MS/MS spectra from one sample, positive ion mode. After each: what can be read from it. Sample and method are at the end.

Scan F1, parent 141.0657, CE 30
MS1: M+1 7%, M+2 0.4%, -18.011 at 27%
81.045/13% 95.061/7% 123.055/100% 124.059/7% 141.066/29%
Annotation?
[M+H]+ of C6H8N2O2; best candidate, uncertain: imidazole propionate, O=C(O)CCc1c[nH]cn1. (p = 0.53). Eluted at 2.7 min.
Annotated peaks: 81.045 = C4H5N2+ loss of C2H4O2 | 95.061 = C5H7N2+ loss of CH2O2 | 123.055 = C6H7N2O+ loss of H2O | 141.066 = precursor
Candidates for C6H8N2O2 [M+H]+, with the chance of each: imidazole propionate, O=C(O)CCc1c[nH]cn1: 53% | 2-(1,2-dihydropyrazin-2-yl)acetic acid, O=C(O)CC1C=NC=CN1: 5% | none of these: 42%

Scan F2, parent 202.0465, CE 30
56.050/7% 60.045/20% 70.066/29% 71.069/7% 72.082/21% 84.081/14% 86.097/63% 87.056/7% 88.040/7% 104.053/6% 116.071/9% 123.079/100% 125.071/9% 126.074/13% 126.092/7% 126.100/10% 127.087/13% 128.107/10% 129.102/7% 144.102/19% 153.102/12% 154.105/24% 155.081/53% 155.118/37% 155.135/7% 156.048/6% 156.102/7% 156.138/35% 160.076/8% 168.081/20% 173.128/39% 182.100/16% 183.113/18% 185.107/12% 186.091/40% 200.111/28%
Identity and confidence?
Small ions: 88.040 C3H6NO2+, 87.056 C3H7N2O+. The spectrum may be mixed. Eluted at 2.6 min.

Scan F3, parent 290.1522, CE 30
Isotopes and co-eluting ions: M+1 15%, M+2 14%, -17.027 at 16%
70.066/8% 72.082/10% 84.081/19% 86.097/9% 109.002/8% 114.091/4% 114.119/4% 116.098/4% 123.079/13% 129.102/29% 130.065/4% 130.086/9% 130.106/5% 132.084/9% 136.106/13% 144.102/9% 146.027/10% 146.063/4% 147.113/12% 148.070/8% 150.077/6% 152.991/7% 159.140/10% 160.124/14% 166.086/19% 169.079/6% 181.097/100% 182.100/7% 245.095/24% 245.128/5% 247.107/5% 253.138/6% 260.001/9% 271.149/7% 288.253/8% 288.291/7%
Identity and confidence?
Mass differences fit C2H7N to 245.095. Small ions: 147.113 C6H15N2O2+, 144.102 C7H14NO2+, 130.086 C6H12NO2+, 129.102 C6H13N2O+, 86.097 C5H12N+, 84.081 C5H10N+, 72.082 C4H10N+, 70.066 C4H8N+. Possible markers: 84.081 (lysine or pipecolate immonium). Ranked ion formulas (unconfirmed): C12H24N3O3S+ 0.09. Eluted at 2.8 min.

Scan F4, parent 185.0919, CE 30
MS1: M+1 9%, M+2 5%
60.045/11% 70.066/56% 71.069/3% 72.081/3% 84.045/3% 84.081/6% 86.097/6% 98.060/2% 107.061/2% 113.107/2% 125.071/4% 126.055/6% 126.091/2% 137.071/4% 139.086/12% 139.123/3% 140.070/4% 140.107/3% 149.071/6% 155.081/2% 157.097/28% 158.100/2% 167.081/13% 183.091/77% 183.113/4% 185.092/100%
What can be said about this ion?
Ion C8H13N2O3+, likely [M+H]+ of C8H12N2O3; structure open. (p = 0.81). Eluted at 2.7 min.
Annotated peaks: 60.045 = C2H6NO+ | 70.066 = C4H8N+ | 84.045 = C4H6NO+ | 84.081 = C5H10N+ | 86.097 = C5H12N+ loss of C3HNO3 | 125.071 = C6H9N2O+ loss of C2H4O2 | 126.055 = C6H8NO2+ loss of C2H5NO | 137.071 = C7H9N2O+ loss of CH4O2 | 139.086 = C7H11N2O+ loss of CH2O2 | 140.070 = C7H10NO2+ loss of CH3NO | 149.071 = C8H9N2O+ loss of 2 H2O | 157.097 = C7H13N2O2+ loss of CO | 167.081 = C8H11N2O2+ loss of H2O | 185.092 = precursor
Candidates for C8H12N2O3 [M+H]+, with the chance of each: O=C1NC(CO)C(=O)N2CCCC12: 32% | O=C1C(CO)NC(=O)N2CCCC12: 7% | none of these: 61%

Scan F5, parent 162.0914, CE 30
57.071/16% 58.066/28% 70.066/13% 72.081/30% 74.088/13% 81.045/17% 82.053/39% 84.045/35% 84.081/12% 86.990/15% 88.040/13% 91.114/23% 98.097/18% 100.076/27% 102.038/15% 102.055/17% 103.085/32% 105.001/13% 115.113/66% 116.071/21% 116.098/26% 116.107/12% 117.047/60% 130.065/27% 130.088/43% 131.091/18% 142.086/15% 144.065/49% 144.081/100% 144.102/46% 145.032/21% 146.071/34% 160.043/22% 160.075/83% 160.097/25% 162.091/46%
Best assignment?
Tentative composition C10H12NO+. The spectrum may be mixed. Eluted at 2.8 min.

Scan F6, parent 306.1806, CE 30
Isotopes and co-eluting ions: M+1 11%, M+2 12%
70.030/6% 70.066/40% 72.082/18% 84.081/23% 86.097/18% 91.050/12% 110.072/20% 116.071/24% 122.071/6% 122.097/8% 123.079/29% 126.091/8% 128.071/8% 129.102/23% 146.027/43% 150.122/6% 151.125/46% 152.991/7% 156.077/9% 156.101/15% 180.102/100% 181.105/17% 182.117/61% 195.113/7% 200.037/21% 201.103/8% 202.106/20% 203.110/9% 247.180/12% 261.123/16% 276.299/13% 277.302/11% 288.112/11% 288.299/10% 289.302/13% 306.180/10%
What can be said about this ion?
Mass differences fit C2H7N to 261.123. Small ions: 156.077 C6H10N3O2+, 129.102 C6H13N2O+, 128.071 C6H10NO2+, 126.091 C7H12NO+, 122.097 C8H12N+, 122.071 C6H8N3+, 116.071 C5H10NO2+, 110.072 C5H8N3+, 86.097 C5H12N+, 84.081 C5H10N+. Possible markers: 110.072 (histidine immonium), 86.097 (leucine or isoleucine immonium), 84.081 (lysine or pipecolate immonium). Eluted at 2.6 min.

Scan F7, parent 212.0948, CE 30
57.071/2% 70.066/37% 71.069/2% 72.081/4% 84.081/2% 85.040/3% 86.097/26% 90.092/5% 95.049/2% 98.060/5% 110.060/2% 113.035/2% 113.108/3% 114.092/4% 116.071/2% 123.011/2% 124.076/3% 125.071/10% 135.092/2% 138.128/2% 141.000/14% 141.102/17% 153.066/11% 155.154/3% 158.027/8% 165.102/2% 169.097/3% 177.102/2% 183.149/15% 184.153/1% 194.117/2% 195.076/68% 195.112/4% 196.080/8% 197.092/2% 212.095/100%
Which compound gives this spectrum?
Tentative composition C7H18NO4S+. This spectrum alone may not be enough to confirm it. The spectrum may be mixed. Eluted at 2.9 min.

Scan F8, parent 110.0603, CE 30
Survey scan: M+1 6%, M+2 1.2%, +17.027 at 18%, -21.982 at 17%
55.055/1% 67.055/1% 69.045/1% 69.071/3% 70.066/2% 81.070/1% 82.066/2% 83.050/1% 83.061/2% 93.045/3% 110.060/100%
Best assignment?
Ion C6H8NO+, likely [M+H]+ of C6H7NO; structure open. Eluted at 2.8 min.

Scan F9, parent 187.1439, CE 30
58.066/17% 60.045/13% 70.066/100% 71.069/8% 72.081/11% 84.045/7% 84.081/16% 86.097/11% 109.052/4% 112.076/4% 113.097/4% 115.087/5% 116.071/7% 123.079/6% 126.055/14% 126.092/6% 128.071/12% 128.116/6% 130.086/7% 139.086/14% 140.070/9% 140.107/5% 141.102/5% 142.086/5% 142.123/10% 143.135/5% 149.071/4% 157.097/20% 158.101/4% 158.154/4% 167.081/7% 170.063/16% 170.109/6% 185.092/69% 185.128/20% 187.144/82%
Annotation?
Ion C9H19N2O2+, likely [M+H]+ of C9H18N2O2; structure open. (p = 0.78) The spectrum may be mixed. Eluted at 2.8 min.
Annotated peaks: 58.066 = C3H8N+ | 60.045 = C2H6NO+ | 70.066 = C4H8N+ | 72.081 = C4H10N+ | 84.045 = C4H6NO+ | 84.081 = C5H10N+ | 86.097 = C5H12N+ | 112.076 = C6H10NO+ loss of C3H9NO | 113.097 = C7H13O+ loss of C2H6N2O | 115.087 = C5H11N2O+ loss of C4H8O | 116.071 = C5H10NO2+ loss of C4H9N | 126.092 = C7H12NO+ loss of C2H7NO | 128.071 = C6H10NO2+ loss of C3H9N | 130.086 = C6H12NO2+ loss of C3H7N | 139.086 = C7H11N2O+ loss of C2H8O | 140.107 = C8H14NO+ loss of CH5NO | 141.102 = C7H13N2O+ loss of C2H6O | 142.086 = C7H12NO2+ loss of C2H7N | 142.123 = C8H16NO+ loss of CH3NO | 157.097 = C7H13N2O2+ loss of C2H6 | 187.144 = precursor

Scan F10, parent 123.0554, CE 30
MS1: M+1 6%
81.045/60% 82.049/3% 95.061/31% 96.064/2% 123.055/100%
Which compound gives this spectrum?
Ion C6H7N2O+, likely [M+H]+ of C6H6N2O; structure open. (p = 0.87). Eluted at 2.8 min.
Annotated peaks: 81.045 = C4H5N2+ loss of C2H2O | 95.061 = C5H7N2+ loss of CO | 123.055 = precursor
Candidates, with the chance of each: 2-Acetylpyrazine, CC(=O)c1cnccn1 as [M+H]+: 30% | imidazole propionate, O=C(O)CCc1c[nH]cn1 as [M+H-H2O]+: 7% | none of these: 63%

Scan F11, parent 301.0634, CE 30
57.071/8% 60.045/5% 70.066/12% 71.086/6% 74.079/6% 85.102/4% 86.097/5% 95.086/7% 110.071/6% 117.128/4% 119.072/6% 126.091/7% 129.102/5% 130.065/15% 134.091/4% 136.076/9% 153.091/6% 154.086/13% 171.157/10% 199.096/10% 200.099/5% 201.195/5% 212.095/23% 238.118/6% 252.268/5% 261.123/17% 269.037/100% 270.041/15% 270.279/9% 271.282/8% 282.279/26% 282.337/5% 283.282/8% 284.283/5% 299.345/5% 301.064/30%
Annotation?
Mass differences fit CH4O to 269.037. Small ions: 136.076 C8H10NO+, 130.065 C9H8N+, 95.086 C7H11+, 71.086 C5H11+, 70.066 C4H8N+. Possible markers: 130.065 (indole methylene). Ranked ion formulas (unconfirmed): C15H13N2O3S+ 0.14. The spectrum may be mixed. Eluted at 2.8 min.

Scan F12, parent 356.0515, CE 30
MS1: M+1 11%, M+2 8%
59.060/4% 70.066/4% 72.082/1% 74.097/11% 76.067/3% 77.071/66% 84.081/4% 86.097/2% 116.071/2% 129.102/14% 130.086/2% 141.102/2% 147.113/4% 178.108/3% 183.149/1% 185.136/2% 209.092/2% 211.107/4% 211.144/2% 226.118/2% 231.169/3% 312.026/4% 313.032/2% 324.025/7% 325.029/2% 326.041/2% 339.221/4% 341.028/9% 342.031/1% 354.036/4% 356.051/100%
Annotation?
Mass differences fit CH4O to 324.025. Ranked ion formulas (unconfirmed): C8H16N5O7P2+ 0.77. Top candidate: [M+H]+ of C8H15N5O7P2. If C8H16N5O7P2+: fragments: 324.025 C7H12N5O6P2+, 312.026 C6H12N5O6P2+, 147.113 C6H15N2O2+, 129.102 C6H13N2O+, 84.081 C5H10N+, 77.071 C2H9N2O+, 74.097 C4H12N+, 70.066 C4H8N+, 59.060 C2H7N2+. Eluted at 2.9 min.

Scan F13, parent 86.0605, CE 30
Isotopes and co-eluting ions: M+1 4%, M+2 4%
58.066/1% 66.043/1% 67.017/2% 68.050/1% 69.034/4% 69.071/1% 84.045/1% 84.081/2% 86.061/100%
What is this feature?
Ion C4H8NO+, likely [M+H]+ of C4H7NO; structure open. Eluted at 2.9 min.

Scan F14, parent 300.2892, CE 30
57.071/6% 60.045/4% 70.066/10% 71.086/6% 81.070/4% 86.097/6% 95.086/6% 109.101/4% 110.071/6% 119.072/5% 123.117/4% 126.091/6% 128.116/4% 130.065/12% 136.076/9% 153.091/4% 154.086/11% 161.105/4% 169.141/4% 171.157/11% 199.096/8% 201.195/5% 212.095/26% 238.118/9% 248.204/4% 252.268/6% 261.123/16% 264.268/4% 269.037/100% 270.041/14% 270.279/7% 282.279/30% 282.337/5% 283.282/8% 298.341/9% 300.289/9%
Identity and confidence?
Ion C18H38NO2+, likely [M+H]+ of C18H37NO2; structure open. Some main peaks are unassigned, so the spectrum may be mixed. The spectrum may be mixed. Eluted at 2.9 min.

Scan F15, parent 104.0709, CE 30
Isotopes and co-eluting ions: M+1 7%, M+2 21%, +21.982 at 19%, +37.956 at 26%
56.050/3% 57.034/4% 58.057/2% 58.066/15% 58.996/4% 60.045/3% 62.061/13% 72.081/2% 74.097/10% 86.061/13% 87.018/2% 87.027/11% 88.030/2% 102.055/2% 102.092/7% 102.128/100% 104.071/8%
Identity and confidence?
Tentative composition C4H10NO2+. Some main peaks are unassigned, so the spectrum may be mixed. Eluted at 2.7 min.

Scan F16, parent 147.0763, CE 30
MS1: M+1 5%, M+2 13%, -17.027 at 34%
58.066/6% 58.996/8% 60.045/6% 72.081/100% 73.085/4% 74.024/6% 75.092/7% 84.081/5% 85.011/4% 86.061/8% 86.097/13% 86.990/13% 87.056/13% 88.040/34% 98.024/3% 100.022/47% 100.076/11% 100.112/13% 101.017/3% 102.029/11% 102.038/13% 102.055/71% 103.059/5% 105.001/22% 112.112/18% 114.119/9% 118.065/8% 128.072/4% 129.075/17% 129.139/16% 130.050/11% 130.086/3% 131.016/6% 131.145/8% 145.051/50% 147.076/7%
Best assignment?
Ion C5H11N2O3+, likely [M+H]+ of C5H10N2O3; structure open. Eluted at 2.6 min.

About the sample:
Species: Mus musculus gut microbiota
Mass spectrometer: Thermo Q Exactive Orbitrap
This injection: treatment: 13C-inulin; dose: 4 g/L; method: HILIC positive mode; time: 24 h; material: culture medium of fecal microbiota; matrix: Media
Dataset: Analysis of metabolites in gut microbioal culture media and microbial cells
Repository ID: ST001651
